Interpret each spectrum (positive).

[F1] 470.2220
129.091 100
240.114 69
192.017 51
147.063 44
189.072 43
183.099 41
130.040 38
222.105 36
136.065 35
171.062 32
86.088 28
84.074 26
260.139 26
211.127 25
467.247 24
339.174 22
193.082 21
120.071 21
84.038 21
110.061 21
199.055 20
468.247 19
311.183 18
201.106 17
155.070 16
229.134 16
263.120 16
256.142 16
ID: Small ions: 155.070 C8H11O3+, 129.091 C7H13O2+, 110.061 C6H8NO+. Retention 165 s.

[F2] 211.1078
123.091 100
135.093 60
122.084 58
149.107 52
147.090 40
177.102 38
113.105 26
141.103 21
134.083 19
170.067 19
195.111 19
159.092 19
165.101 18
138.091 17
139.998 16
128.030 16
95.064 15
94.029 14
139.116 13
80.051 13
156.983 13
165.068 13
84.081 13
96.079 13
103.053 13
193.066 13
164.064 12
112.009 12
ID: Likely formula C10H14N2O3 ([M+H]+, ion C10H15N2O3+). Retention 44 s.

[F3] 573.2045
178.073 100 C7H8N5O+
120.044 35 C7H6NO+
297.110 28
295.092 13
298.108 12
179.073 9
136.062 7 C5H6N5+
171.076 7 C7H11N2O3+
129.102 5 C6H13N2O+
173.093 5
84.083 5
226.120 5
115.085 5
165.067 5
189.088 5
283.180 5 C18H23N2O+
102.055 5 C4H8NO2+
161.047 5
116.069 4
86.098 4
121.047 4
241.078 4
242.113 4 C10H16N3O4+
101.071 4 C4H9N2O+
127.086 4 C6H11N2O+
143.080 4
296.099 4
202.084 4
ID: Likely formula C24H28N8O9 ([M+H]+, ion C24H29N8O9+). Likely class: Carboxylic acids and derivatives. Retention 137 s.
Structure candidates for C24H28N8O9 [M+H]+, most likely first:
  Nc1nc2c(c(=O)[nH]1)N=C(CNc1ccc(C(=O)NC(CCC(=O)NC(CCC(=O)O)C(=O)O)C(=O)O)cc1)CN2, p=0.16
  none of these, p=0.84

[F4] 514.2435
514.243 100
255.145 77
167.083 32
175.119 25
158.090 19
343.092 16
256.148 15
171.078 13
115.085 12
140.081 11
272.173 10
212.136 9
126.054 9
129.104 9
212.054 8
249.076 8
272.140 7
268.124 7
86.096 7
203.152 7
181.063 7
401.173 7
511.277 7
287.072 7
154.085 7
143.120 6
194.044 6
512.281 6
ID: Small ions: 140.081 C6H10N3O+, 86.096 C5H12N+. Retention 115 s.

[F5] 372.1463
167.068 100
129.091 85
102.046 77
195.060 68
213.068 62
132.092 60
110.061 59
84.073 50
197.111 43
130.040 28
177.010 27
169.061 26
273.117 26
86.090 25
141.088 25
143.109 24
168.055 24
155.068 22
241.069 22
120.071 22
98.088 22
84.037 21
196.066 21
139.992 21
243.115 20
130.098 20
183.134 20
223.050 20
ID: Small ions: 168.055 C10H6N3+, 110.061 C6H8NO+. Retention 164 s.

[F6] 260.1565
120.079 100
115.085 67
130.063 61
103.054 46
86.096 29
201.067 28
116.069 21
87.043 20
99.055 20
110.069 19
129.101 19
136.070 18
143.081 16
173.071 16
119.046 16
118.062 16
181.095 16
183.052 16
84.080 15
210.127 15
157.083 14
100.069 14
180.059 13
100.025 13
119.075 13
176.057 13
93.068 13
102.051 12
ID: Small ions: 86.096 C5H12N+. Commonly read as 86.096 (leucine or isoleucine immonium), though other structures fit. Retention 144 s.

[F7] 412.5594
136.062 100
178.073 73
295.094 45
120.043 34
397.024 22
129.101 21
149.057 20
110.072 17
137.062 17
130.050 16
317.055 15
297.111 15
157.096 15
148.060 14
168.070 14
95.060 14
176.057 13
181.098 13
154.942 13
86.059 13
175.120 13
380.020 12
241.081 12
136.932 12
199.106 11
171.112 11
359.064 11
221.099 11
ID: Small ions: 130.050 C5H8NO3+, 95.060 C5H7N2+, 86.059 C4H8NO+. Retention 141 s.

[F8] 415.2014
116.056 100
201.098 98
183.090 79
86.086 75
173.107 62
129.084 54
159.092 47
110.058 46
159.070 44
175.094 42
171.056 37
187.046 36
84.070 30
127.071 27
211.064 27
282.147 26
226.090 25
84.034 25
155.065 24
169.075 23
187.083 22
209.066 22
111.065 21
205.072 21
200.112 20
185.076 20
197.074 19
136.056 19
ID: Small ions: 173.107 C11H13N2+. Retention 157 s.

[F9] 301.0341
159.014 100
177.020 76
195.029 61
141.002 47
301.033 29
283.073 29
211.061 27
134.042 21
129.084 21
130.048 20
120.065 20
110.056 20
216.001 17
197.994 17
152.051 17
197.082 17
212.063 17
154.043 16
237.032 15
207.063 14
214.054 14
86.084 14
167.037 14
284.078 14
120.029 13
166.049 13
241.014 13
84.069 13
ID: Small ions: 120.065 C4H10NO3+. Retention 157 s.

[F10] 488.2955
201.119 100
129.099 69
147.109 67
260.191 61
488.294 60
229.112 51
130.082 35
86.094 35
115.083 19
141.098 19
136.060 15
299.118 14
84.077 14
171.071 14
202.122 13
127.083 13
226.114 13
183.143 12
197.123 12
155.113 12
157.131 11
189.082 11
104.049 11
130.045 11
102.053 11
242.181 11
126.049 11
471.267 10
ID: Neutral losses: NH3 to 471.267. Small ions: 104.049 C7H6N+. Retention 146 s.

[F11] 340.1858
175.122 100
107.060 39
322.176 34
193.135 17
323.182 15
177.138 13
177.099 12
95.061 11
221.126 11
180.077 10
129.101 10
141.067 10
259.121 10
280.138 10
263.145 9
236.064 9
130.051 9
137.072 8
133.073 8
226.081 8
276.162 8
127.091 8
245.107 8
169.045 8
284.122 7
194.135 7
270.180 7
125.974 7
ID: Candidate ion formulas, none certain: C16H26N3O5+ 0.28. Neutral losses: H2O to 322.176. Small ions: 107.060 C6H7N2+, 95.061 C5H7N2+. Retention 135 s.

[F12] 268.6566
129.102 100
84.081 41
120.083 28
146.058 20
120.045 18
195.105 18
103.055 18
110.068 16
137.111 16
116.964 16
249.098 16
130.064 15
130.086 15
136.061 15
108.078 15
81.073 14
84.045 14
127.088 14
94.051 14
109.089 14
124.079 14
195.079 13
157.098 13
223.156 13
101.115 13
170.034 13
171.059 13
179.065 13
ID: Unassigned. Retention 136 s.

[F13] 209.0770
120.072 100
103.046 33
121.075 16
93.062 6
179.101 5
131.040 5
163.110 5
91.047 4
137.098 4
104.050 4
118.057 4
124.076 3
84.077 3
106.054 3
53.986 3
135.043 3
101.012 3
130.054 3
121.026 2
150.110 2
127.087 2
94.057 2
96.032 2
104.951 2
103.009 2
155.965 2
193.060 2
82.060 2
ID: Candidate ion formulas, none certain: C7H17N2OS2+ 0.11. Retention 154 s.

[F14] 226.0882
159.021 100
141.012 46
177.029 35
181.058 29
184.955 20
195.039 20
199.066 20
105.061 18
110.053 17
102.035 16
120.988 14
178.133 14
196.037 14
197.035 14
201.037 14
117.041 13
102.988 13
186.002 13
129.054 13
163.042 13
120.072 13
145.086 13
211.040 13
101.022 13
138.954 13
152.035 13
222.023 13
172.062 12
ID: No annotation. Retention 155 s.

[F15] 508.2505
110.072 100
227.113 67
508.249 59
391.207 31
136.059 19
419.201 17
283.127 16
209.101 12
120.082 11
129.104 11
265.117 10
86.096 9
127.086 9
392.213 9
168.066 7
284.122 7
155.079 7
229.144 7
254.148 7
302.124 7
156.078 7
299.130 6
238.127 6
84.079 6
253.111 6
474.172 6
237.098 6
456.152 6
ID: Small ions: 168.066 C8H10NO3+, 86.096 C5H12N+. Retention 133 s.

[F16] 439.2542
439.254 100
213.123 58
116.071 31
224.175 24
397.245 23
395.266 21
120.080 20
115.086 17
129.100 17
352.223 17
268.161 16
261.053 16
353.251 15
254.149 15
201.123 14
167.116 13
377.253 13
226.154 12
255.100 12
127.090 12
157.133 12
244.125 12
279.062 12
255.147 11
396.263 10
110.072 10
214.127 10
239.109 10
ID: Neutral losses: C2H2O to 397.245, CO2 to 395.266. Small ions: 120.080 C8H10N+, 116.071 C5H10NO2+, 115.086 C5H11N2O+. Commonly read as 120.080 (phenylalanine immonium), though other structures fit. Retention 89 s.

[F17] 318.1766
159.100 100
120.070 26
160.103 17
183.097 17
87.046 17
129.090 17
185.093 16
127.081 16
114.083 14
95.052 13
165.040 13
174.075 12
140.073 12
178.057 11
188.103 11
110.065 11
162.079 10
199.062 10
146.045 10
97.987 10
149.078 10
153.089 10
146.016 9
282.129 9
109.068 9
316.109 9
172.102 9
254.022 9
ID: No confident match or formula. Retention 149 s.

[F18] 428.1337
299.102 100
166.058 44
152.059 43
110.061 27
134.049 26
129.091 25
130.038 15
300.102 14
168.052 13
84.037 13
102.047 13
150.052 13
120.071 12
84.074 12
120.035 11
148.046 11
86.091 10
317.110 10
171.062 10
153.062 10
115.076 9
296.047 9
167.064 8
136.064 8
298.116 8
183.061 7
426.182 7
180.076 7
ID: Small ions: 129.091 C7H13O2+, 115.076 C6H11O2+. Retention 149 s.

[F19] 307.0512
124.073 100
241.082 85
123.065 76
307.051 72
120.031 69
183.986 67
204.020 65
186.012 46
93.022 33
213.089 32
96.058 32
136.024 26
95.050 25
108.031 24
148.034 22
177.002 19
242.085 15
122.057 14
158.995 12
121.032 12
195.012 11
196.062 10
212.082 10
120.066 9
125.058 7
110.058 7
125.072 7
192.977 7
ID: Small ions: 95.050 C6H7O+. Retention 160 s.

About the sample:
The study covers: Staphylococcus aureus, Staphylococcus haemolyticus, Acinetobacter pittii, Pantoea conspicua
Acquired on: maXis
Study design: Bacterial isolates from the International Space Station were extracted with 50% methanol and profiled by C18 LC-MS/MS in positive mode. The study pairs metabolomic data with metagenomes of each isolate. Runs include isolate samples, solvent and resuspension buffer blanks.
This injection: method: C18 reversed phase, positive mode, maXis Impact; material: bacterial isolate extract; extract: 50% methanol
Project: Metabolome vs Metagenome Project
MassIVE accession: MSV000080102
